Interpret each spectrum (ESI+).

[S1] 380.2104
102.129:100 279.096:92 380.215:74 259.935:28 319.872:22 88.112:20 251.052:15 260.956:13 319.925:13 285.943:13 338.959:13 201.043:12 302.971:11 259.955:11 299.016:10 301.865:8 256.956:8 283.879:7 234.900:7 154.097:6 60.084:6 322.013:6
Small ions: 102.129 C6H16N+, 88.112 C5H14N+. It comes off at 14.7 min.

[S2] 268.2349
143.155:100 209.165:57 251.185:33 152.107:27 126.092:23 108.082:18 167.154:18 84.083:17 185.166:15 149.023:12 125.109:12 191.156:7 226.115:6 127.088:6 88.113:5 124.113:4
Small ions: 143.155 C8H19N2+. It comes off at 11.2 min.

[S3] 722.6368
722.643:100[C48H84NO3+ precursor] 705.619:23[C48H81O3+ (loss of NH3)] 607.565:21 485.395:9 445.368:5[C29H49O3+] 293.286:4[C20H37O+] 513.432:4[C34H57O3+] 201.124:3 705.475:3 205.195:3[C15H25+] 499.422:3 452.221:3 257.187:2 205.122:2[C13H17O2+] 499.402:2 153.090:2[C9H13O2+] 219.140:2[C14H19O2+] 191.184:2 191.105:2 705.716:2 451.212:2 173.095:2
Ion formula probably C48H84NO3+. It comes off at 10.4 min.

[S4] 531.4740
475.414:100[C31H55O3+ (loss of C4H8)] 419.355:95[C27H47O3+] 531.474:76[C35H63O3+ precursor] 149.059:67[C9H9O2+] 167.071:32[C9H11O3+] 107.047:25 448.261:18 163.110:15 205.120:13 141.134:11 453.169:10 219.174:8[C15H23O+] 365.229:7 473.472:6[C33H61O+ (loss of C2H2O2)] 471.202:6 442.825:6 351.123:5 121.063:5 471.244:4
Tentatively Irganox 1076, CCCCCCCCCCCCCCCCCCOC(=O)CCc1cc(C(C)(C)C)c(O)c(C(C)(C)C)c1 or a related isomer (C35H62O3, [M+H]+). Class: Fatty Acyls. This scan alone may not settle the call. It comes off at 8.1 min.
Ranked candidates for C35H62O3 [M+H]+: 0.51 Irganox 1076, CCCCCCCCCCCCCCCCCCOC(=O)CCc1cc(C(C)(C)C)c(O)c(C(C)(C)C)c1 | 0.08 octadecyl 3-(2,3-ditert-butyl-4-hydroxyphenyl)propanoate, CCCCCCCCCCCCCCCCCCOC(=O)CCc1ccc(O)c(C(C)(C)C)c1C(C)(C)C | 0.06 octadecyl 3-(2,6-ditert-butyl-4-hydroxyphenyl)propanoate, CCCCCCCCCCCCCCCCCCOC(=O)CCc1c(C(C)(C)C)cc(O)cc1C(C)(C)C | 0.04 CC(C)CCCCCCCCCCCCCCCOC(=O)CCc1cc(C(C)(C)C)c(O)c(C(C)(C)C)c1 | 0.03 CCCCCCCCCCCCCCCCC(C)OC(=O)CCc1cc(C(C)(C)C)c(O)c(C(C)(C)C)c1 | 0.28 other

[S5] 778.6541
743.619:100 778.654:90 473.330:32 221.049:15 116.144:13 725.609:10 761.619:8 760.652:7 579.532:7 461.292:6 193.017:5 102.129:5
Mass differences fit H2O + NH3 to 743.619. Small ions: 116.144 C7H18N+, 102.129 C6H16N+. It comes off at 10.8 min.

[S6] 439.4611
88.113:100[C5H14N+] 439.463:57[C28H59N2O+ precursor] 352.356:22[C23H46NO+ (loss of C5H13N)] 102.129:17 352.195:9 422.341:8 398.303:5 352.235:5 338.196:5
Ion formula probably C28H59N2O+. This scan alone may not settle the call. It comes off at 17.0 min.

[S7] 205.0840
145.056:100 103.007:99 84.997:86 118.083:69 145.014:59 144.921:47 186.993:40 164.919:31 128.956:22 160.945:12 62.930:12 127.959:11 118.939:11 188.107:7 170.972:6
Likely calcium adduct ion: CaC6H17N2O3+. This scan alone may not settle the call. It comes off at 18.0 min.

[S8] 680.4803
663.454:100[C42H64O4P+ (loss of NH3)] 607.390:29[C38H56O4P+ (loss of C4H11N)] 551.326:23[C34H48O4P+] 495.264:18[C30H40O4P+] 439.202:4[C26H32O4P+]
[M+NH4]+ of C42H63O4P; probably Tris(2,4-di-tert-butylphenyl)phosphate, CC(C)(C)c1ccc(OP(=O)(Oc2ccc(C(C)(C)C)cc2C(C)(C)C)Oc2ccc(C(C)(C)C)cc2C(C)(C)C)c(C(C)(C)C)c1 or a near isomer. Class: Organic phosphoric acids and derivatives. It comes off at 14.1 min.
Ranked candidates for C42H63O4P [M+NH4]+: 0.36 Tris(2,4-di-tert-butylphenyl)phosphate, CC(C)(C)c1ccc(OP(=O)(Oc2ccc(C(C)(C)C)cc2C(C)(C)C)Oc2ccc(C(C)(C)C)cc2C(C)(C)C)c(C(C)(C)C)c1 | 0.64 other

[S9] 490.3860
490.387:100[C30H52NO4+ precursor] 100.113:53[C6H14N+] 88.113:7[C5H14N+] 391.300:5[C28H39O+ (loss of C2H13NO3)] 83.087:4 473.303:2
C30H52NO4+; most likely C30H51NO4 as [M+H]+. No structure assigned. It comes off at 15.6 min.

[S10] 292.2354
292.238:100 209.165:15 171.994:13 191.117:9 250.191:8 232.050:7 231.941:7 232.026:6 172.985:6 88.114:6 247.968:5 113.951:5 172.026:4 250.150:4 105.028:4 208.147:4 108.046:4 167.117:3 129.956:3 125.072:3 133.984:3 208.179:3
Mass differences fit C3H6 to 250.191. It comes off at 14.5 min.

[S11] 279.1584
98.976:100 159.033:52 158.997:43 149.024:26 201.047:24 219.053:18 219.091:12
Likely calcium adduct ion: CaC10H27N2O4+. It comes off at 9.6 min.

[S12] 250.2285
250.228:100[C15H28N3+ precursor] 208.181:49[C12H22N3+ (loss of C3H6)] 166.134:44[C9H16N3+ (loss of C6H12)] 124.088:27[C6H10N3+] 215.130:5 167.154:5[C10H19N2+ (loss of C5H9N)] 123.080:4 148.942:3 88.115:3 166.062:3 83.065:2 101.063:2 189.966:2 125.108:2[C7H13N2+]
C15H28N3+; most likely C15H27N3 as [M+H]+. No structure assigned. It comes off at 13.9 min.

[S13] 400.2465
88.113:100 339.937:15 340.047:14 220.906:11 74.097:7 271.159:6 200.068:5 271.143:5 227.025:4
Small ions: 88.113 C5H14N+, 74.097 C4H12N+. It comes off at 7.8 min.

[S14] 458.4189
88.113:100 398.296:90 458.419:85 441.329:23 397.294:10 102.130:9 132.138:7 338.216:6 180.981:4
Small ions: 132.138 C7H18NO+, 88.113 C5H14N+. It comes off at 16.3 min.

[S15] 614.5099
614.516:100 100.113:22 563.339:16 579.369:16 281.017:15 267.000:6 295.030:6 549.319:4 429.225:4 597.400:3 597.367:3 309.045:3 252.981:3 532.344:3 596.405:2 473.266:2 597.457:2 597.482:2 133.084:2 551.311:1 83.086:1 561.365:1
Small ions: 100.113 C6H14N+, 83.086 C6H11+. It comes off at 7.3 min.

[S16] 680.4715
663.453:100[C42H64O4P+ (loss of NH3)] 607.388:30[C38H56O4P+ (loss of C4H11N)] 551.328:23[C34H48O4P+] 495.265:17[C30H40O4P+] 680.480:12[C42H67NO4P+ precursor] 439.204:4[C26H32O4P+]
[M+NH4]+ of C42H63O4P, probably Tris(2,4-di-tert-butylphenyl)phosphate, CC(C)(C)c1ccc(OP(=O)(Oc2ccc(C(C)(C)C)cc2C(C)(C)C)Oc2ccc(C(C)(C)C)cc2C(C)(C)C)c(C(C)(C)C)c1. Class: Organic phosphoric acids and derivatives. It comes off at 11.9 min.
Ranked candidates for C42H63O4P [M+NH4]+: 0.73 Tris(2,4-di-tert-butylphenyl)phosphate, CC(C)(C)c1ccc(OP(=O)(Oc2ccc(C(C)(C)C)cc2C(C)(C)C)Oc2ccc(C(C)(C)C)cc2C(C)(C)C)c(C(C)(C)C)c1 | 0.04 tris(3,5-ditert-butylphenyl) phosphate, CC(C)(C)c1cc(OP(=O)(Oc2cc(C(C)(C)C)cc(C(C)(C)C)c2)Oc2cc(C(C)(C)C)cc(C(C)(C)C)c2)cc(C(C)(C)C)c1 | 0.23 other

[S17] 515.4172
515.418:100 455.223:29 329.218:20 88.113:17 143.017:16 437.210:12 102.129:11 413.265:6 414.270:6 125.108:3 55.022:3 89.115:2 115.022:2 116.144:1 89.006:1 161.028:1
Small ions: 125.108 C7H13N2+, 102.129 C6H16N+, 88.113 C5H14N+. It comes off at 11.5 min.

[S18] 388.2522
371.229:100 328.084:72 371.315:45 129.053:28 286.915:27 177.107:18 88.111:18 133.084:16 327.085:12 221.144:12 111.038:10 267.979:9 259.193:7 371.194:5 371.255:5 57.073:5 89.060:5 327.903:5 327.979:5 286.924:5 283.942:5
Mass differences fit NH3 to 371.229. Small ions: 89.060 C4H9O2+, 88.111 C5H14N+. It comes off at 7.9 min.

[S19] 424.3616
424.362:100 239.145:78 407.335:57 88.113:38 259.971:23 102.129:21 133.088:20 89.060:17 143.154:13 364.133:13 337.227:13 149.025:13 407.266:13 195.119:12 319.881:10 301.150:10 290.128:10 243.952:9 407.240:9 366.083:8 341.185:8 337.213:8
Ion formula probably C22H50NO6+. It comes off at 8.0 min.

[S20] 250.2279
250.227:100[C15H28N3+ precursor] 208.182:57[C12H22N3+ (loss of C3H6)] 166.134:49[C9H16N3+ (loss of C6H12)] 124.088:34[C6H10N3+] 83.065:6 108.084:6 123.079:5 84.086:4 164.924:3 208.139:3 208.077:2 149.080:2
C15H28N3+; most likely C15H27N3 as [M+H]+. No structure assigned. It comes off at 18.0 min.

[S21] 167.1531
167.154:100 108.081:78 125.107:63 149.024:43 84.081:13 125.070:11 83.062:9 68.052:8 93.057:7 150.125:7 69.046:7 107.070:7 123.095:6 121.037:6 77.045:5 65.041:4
Mass differences fit C3H6 to 125.107, C3H9N to 108.081. Small ions: 125.107 C7H13N2+, 108.081 C7H10N+, 84.081 C5H10N+. It comes off at 9.4 min.

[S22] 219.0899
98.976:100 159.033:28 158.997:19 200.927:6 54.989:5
Likely metal adduct ion. It comes off at 9.6 min.

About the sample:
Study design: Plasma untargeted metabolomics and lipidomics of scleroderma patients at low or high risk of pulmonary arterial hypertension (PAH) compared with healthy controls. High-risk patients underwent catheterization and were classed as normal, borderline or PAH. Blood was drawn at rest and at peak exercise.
Run type: standard
Method: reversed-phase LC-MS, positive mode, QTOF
Material: lipid standards
Title: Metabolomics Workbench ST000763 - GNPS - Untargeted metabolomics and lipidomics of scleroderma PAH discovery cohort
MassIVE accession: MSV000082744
